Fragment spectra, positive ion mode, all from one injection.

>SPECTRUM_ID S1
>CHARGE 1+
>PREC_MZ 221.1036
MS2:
[68.9321,4] [72.0809,5] [C4H10N+] [90.9766,7] [122.0964,10] [C8H12N+ (loss of C2HN3O2)] [136.0621,7] [137.0458,100] [C5H5N4O+ (loss of C5H8O)] [221.1045,12] [precursor]
END
Ion C10H13N4O2+, likely [M+H]+ of C10H12N4O2; structure open. Confidence 0.80. Eluted at 0.8 min.

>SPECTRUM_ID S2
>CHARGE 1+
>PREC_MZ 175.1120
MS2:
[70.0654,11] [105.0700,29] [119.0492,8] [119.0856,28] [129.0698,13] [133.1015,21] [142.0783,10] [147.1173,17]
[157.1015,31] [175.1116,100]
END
Neutral losses: H2O to 157.1015, CO to 147.1173, C2H2O to 133.1015, C2H6O to 129.0698. Fragments with one fitting formula: 157.1015 C12H13+, 147.1173 C11H15+, 133.1015 C10H13+, 129.0698 C10H9+, 119.0856 C9H11+, 105.0700 C8H9+. Eluted at 2.6 min.

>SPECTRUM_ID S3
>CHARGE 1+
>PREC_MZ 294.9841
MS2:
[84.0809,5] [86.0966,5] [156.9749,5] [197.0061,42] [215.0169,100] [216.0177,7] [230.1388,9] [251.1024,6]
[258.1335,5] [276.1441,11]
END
Neutral losses: HPO3 to 215.0169, H3PO4 to 197.0061. Fragments with one fitting formula: 86.0966 C5H12N+, 84.0809 C5H10N+. Eluted at 0.4 min.

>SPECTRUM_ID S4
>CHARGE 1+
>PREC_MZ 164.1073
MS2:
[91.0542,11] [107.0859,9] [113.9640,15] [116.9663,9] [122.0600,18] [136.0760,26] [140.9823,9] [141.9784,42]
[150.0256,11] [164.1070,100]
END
Ion C10H14NO+, likely [M+H]+ of C10H13NO; structure open. Eluted at 2.4 min.

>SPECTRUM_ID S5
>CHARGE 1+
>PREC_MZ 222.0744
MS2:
[55.0548,28] [C4H7+] [83.0492,15] [C5H7O+] [93.0699,11] [C7H9+] [101.0598,58] [C5H9O2+] [124.0758,100] [C7H10NO+ (loss of C2H3NaO3)] [153.0659,22] [165.0547,11] [C9H9O3+ (loss of H4NNaO)] [171.0766,38]
[206.0796,22] [207.1123,13]
END
Tentative composition C9H13NNaO4+. This scan alone may not settle the call. Confidence 0.68. Eluted at 0.7 min.

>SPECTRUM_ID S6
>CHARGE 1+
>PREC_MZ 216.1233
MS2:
[84.0810,19] [C5H10N+] [87.0442,19] [C4H7O2+] [128.0707,26] [C6H10NO2+ (loss of C4H8O2)] [154.0864,39] [C8H12NO2+ (loss of C2H6O2)] [156.9749,25] [158.0814,32] [C7H12NO3+ (loss of C3H6O)] [158.1179,20] [C8H16NO2+ (loss of C2H2O2)] [172.0968,58] [C8H14NO3+ (loss of C2H4O)]
[200.0912,21] [C9H14NO4+ (loss of CH4)] [200.1282,100]
END
Ion C10H18NO4+, likely [M+H]+ of C10H17NO4; structure open. Confidence 0.81. Eluted at 0.3 min.

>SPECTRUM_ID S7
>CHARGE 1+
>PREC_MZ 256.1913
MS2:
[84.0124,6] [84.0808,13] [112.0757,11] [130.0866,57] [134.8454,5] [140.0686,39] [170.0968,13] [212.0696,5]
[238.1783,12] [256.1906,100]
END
Fragments with one fitting formula: 130.0866 C6H12NO2+, 112.0757 C6H10NO+, 84.0808 C5H10N+. Commonly read as 84.0808 (lysine or pipecolate immonium), though other structures fit. Eluted at 2.5 min.

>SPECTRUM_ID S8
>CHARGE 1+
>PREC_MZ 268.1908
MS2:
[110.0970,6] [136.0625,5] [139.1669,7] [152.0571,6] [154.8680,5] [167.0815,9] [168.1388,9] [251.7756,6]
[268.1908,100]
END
Tentative composition C15H26NO3+. This scan alone may not settle the call. Eluted at 0.8 min.

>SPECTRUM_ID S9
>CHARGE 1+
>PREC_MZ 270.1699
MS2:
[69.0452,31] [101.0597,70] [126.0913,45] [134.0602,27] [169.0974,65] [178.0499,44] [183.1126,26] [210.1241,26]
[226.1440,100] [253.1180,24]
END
Fragments with one fitting formula: 126.0913 C7H12NO+, 101.0597 C5H9O2+, 69.0452 C3H5N2+. Eluted at 0.6 min.

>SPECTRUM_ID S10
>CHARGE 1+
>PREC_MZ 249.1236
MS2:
[84.0811,8] [C5H10N+] [101.0598,12] [C5H9O2+] [118.0863,13] [C5H12NO2+] [188.1277,7] [189.1024,7] [C11H13N2O+ (loss of C2H4O2)] [204.1026,8] [C12H14NO2+ (loss of CH3NO)] [230.1748,10] [231.0763,18]
[234.1002,8] [C12H14N2O3+•] [249.1234,100] [precursor]
END
Tentative composition C13H17N2O3+. Confidence 0.65. Eluted at 0.5 min.

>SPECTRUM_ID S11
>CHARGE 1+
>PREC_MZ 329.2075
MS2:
[101.0599,21] [C5H9O2+] [123.0443,19] [C7H7O2+] [134.0372,8] [C8H6O2+•] [292.0265,6] [293.0797,8] [311.0917,9] [329.2078,100] [precursor]
END
Tentative composition C16H29N2O5+. This scan alone may not settle the call. Confidence 0.69. Eluted at 2.1 min.
Ranked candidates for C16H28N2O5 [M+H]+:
  17% CC(C)CC(NC(=O)OC(C)(C)C)C(=O)N1CCCC1C(=O)O
  83% not listed

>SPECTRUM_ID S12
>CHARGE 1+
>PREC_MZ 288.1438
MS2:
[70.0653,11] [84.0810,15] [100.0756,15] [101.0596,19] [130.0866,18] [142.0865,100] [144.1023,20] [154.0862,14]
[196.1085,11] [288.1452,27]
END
Neutral losses: C6H10O4 to 142.0865. Candidate ion formulas, none certain: C13H22NO6+, score 0.87. If right, neutral C13H21NO6, [M+H]+. If C13H22NO6+: main product ions: 154.0862 C8H12NO2+, 144.1023 C7H14NO2+, 142.0865 C7H12NO2+, 130.0866 C6H12NO2+, 101.0596 C5H9O2+, 100.0756 C5H10NO+, 84.0810 C5H10N+, 70.0653 C4H8N+. Eluted at 0.5 min.

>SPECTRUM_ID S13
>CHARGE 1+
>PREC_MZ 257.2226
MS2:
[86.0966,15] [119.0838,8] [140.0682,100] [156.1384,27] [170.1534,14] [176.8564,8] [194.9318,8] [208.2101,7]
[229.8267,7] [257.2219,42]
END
Fragments with one fitting formula: 156.1384 C9H18NO+, 86.0966 C5H12N+. Eluted at 2.1 min.

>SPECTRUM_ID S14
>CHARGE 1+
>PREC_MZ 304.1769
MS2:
[72.0447,23] [C3H6NO+] [72.0810,9] [C4H10N+] [118.0499,100] [C4H8NO3+] [129.0749,6] [132.0806,6] [C9H10N+] [188.0711,12] [C11H10NO2+] [217.7917,6] [258.1693,6]
[287.1051,7] [304.1753,16] [precursor]
END
Tentative composition C14H26NO6+. Confidence 0.62. Eluted at 2.2 min.
Ranked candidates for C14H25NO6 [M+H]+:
  23% CC(C)(C)OC(=O)CN(CC(=O)O)CC(=O)OC(C)(C)C
  77% not listed

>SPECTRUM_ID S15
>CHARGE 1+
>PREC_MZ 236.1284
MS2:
[84.0809,8] [C5H10N+] [101.0595,8] [C5H9O2+] [105.0700,100] [C8H9+] [134.0964,10] [C9H12N+] [136.0618,17] [176.1055,7] [190.9529,8] [218.0921,21]
[218.1149,7] [236.1296,81] [precursor]
END
The ion is C13H18NO3+. This scan alone may not settle the call. Confidence 0.97. Eluted at 0.8 min.

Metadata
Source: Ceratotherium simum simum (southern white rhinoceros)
Instrument: Q Exactive
Latitude and longitude as deposited: 32.88 N, 117.23 W
Material: feces
Extract: methanol-water (1:1)
Method: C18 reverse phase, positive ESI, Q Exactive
Sex: female
Setting: zoo
Health: healthy
Dataset: SD Zoo - Rhino fecal samples 2019
